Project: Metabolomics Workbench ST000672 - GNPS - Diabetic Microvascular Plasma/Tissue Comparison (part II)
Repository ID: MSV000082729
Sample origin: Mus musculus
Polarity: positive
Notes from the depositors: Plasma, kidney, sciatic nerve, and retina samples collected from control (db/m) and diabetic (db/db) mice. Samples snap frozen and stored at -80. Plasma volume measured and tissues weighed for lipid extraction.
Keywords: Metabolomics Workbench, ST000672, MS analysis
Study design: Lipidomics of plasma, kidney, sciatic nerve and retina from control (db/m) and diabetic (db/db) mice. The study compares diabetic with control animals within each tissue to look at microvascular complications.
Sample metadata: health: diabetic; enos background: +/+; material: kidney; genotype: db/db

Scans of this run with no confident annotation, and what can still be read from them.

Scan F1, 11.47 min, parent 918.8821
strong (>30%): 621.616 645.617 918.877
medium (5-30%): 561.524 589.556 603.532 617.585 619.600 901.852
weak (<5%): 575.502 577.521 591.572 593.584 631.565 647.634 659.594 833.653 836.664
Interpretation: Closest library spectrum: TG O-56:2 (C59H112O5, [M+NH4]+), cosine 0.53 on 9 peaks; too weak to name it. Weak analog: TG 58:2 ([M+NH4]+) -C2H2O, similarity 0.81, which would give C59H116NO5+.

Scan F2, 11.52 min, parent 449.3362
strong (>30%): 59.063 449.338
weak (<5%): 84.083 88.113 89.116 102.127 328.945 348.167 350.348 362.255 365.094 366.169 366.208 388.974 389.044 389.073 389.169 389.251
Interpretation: Low-mass fragments fit 102.127 C6H16N+, 88.113 C5H14N+.

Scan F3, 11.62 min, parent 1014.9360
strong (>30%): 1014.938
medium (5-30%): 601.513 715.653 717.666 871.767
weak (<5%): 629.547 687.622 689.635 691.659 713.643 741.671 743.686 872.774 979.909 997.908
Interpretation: Ion formula C65H124NO6+; adduct and structure open.

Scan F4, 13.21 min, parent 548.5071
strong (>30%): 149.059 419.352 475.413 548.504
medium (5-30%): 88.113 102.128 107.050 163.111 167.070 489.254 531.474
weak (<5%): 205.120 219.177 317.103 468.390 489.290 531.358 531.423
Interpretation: Low-mass fragments fit 107.050 C7H7O+, 102.128 C6H16N+.

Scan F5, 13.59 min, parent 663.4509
strong (>30%): 663.450 [C42H64O4P+ (precursor)]
medium (5-30%): 439.201 [C26H32O4P+] 495.265 [C30H40O4P+] 551.326 [C34H48O4P+] 576.416 607.386
weak (<5%): 88.112 102.130 327.072 383.141 [C22H24O4P+] 413.258 525.887 562.399
Interpretation: Ion formula C42H64O4P+; adduct and structure open. This scan alone may not settle the call. Estimated probability 0.93.

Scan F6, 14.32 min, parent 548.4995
strong (>30%): 149.060 [C9H9O2+] 419.350 [C27H47O3+] 475.412 [C31H55O3+ (C4H11N lost)] 548.501 [C35H66NO3+ (precursor)]
medium (5-30%): 88.114 102.129 107.050 [C7H7O+] 163.112 [C11H15O+] 167.069 489.251 531.479 [C35H63O3+ (NH3 lost)]
weak (<5%): 205.120 219.173 273.175 306.135 317.104 468.389 531.375
Interpretation: Likely Irganox 1076, CCCCCCCCCCCCCCCCCCOC(=O)CCc1cc(C(C)(C)C)c(O)c(C(C)(C)C)c1 or a close isomer (C35H62O3, [M+NH4]+). Likely class: Fatty Acyls. Estimated probability 0.87.
Ranked candidates for C35H62O3 [M+NH4]+: Irganox 1076, CCCCCCCCCCCCCCCCCCOC(=O)CCc1cc(C(C)(C)C)c(O)c(C(C)(C)C)c1 38% | octadecyl 3-(2,3-ditert-butyl-4-hydroxyphenyl)propanoate, CCCCCCCCCCCCCCCCCCOC(=O)CCc1ccc(O)c(C(C)(C)C)c1C(C)(C)C 3% | other 59%

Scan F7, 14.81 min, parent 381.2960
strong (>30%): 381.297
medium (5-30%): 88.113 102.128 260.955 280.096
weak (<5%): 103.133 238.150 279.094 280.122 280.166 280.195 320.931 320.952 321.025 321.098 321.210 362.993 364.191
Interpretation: Low-mass fragments fit 102.128 C6H16N+, 88.113 C5H14N+.

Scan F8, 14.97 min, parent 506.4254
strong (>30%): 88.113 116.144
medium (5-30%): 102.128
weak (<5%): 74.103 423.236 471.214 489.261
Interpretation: Low-mass fragments fit 116.144 C7H18N+, 102.128 C6H16N+, 88.113 C5H14N+.

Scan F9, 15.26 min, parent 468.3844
strong (>30%): 283.175 [C12H27O7+] 468.390 [C24H54NO7+ (precursor)]
medium (5-30%): 88.114 89.061 133.086 451.361 [C24H51O7+ (NH3 lost)]
weak (<5%): 89.116 102.127 177.112 239.145 381.229 451.446
Interpretation: C24H54NO7+; most likely C24H50O7 as [M+NH4]+. No structure assigned. This scan alone may not settle the call. Estimated probability 0.76.
Ranked candidates for C24H50O7 [M+NH4]+: Hexaethylene glycol monododecyl ether, CCCCCCCCCCCCOCCOCCOCCOCCOCCOCCO 32% | CCCCCCCCCCC(C)OCCOCCOCCOCCOCCOCCO (in silico) 3% | other 65%

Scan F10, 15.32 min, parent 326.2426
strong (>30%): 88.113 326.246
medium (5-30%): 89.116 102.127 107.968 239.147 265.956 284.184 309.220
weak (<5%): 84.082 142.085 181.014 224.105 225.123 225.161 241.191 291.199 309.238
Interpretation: Low-mass fragments fit 102.127 C6H16N+, 88.113 C5H14N+. Ranked ion formulas (unconfirmed): C17H32N3O3+, score 0.13.

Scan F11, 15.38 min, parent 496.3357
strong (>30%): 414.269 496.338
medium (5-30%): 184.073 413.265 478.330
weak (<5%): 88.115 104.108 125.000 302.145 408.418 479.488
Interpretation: Ion formula C24H51NO7P+; adduct and structure open.

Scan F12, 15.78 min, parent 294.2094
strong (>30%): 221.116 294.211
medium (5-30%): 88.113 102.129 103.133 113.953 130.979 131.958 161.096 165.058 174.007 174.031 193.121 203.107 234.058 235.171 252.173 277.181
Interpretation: Low-mass fragments fit 102.129 C6H16N+, 88.113 C5H14N+.

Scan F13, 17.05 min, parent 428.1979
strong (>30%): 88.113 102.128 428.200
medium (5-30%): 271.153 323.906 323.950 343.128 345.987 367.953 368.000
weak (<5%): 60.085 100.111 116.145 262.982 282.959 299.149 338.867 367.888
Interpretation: Low-mass fragments fit 102.128 C6H16N+, 88.113 C5H14N+. Ranked ion formulas (unconfirmed): C23H30N3O3S+, score 0.10.

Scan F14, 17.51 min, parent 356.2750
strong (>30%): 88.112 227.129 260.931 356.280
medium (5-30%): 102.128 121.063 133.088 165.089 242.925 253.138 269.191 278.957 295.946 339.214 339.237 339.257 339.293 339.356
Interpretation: Low-mass fragments fit 102.128 C6H16N+, 88.112 C5H14N+.

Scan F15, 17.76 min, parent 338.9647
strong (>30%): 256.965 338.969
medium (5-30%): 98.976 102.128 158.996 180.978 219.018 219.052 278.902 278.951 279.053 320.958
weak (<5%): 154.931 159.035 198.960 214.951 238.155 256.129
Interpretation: Likely inorganic or metal-containing ion. This scan alone may not settle the call. Estimated probability 0.73.

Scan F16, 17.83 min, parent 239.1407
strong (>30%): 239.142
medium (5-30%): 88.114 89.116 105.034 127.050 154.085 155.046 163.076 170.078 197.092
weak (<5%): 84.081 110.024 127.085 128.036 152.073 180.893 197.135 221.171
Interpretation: Low-mass fragments fit 127.050 C5H7N2O2+, 110.024 C5H4NO2+, 84.081 C5H10N+. Often a marker: 84.081 (lysine or pipecolate immonium); isomers are possible.

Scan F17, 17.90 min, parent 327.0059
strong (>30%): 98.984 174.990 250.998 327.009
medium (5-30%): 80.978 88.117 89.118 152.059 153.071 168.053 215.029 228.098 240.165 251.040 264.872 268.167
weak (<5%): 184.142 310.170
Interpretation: Ion formula C9H19Cl3O4P+; adduct and structure open. This scan alone may not settle the call.

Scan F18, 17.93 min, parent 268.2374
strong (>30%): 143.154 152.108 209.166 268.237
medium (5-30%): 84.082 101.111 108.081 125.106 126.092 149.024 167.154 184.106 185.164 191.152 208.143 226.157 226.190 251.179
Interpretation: Low-mass fragments fit 167.154 C10H19N2+, 152.108 C9H14NO+, 143.154 C8H19N2+, 126.092 C7H12NO+, 108.081 C7H10N+.

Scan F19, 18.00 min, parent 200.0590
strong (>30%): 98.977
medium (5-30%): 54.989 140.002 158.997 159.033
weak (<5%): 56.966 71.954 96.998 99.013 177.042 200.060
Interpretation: Reads as calcium adduct ion (CaC7H14NO3+). Estimated probability 0.58.

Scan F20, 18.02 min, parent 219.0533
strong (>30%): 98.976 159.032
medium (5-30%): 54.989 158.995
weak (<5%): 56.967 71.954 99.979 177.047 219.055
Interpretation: Likely metal adduct ion. Estimated probability 0.60.

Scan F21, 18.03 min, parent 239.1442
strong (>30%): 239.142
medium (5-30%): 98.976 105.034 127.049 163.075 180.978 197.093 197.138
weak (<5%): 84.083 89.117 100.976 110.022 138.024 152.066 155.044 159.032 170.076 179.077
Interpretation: Unassigned.

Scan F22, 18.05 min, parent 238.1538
strong (>30%): 88.113 [C5H14N+] 238.155 [C12H20N3O2+ (precursor)]
medium (5-30%): 56.970 84.082 98.978 109.040 [C5H5N2O+] 112.052 136.922 137.034 [C6H5N2O2+] 154.094 155.080 160.005 179.084 196.112 196.143 [C10H18N3O+ (C2H2O lost)] 196.917 196.982 221.153 [C12H19N3O+•]
Interpretation: Tentative composition C12H20N3O2+. This ion alone may not settle the call. Estimated probability 0.50.

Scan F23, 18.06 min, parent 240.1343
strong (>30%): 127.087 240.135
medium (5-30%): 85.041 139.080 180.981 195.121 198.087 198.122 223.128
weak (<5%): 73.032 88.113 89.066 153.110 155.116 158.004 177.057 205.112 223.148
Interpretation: Low-mass fragments fit 127.087 C6H11N2O+, 88.113 C5H14N+.

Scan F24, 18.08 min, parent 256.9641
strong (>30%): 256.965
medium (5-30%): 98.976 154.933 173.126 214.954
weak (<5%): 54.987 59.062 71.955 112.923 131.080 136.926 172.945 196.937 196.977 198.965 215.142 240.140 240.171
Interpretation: Likely inorganic or metal-containing ion. Estimated probability 0.80.

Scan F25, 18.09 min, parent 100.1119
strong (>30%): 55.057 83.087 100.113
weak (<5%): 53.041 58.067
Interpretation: Ion formula C6H14N+; adduct and structure open.
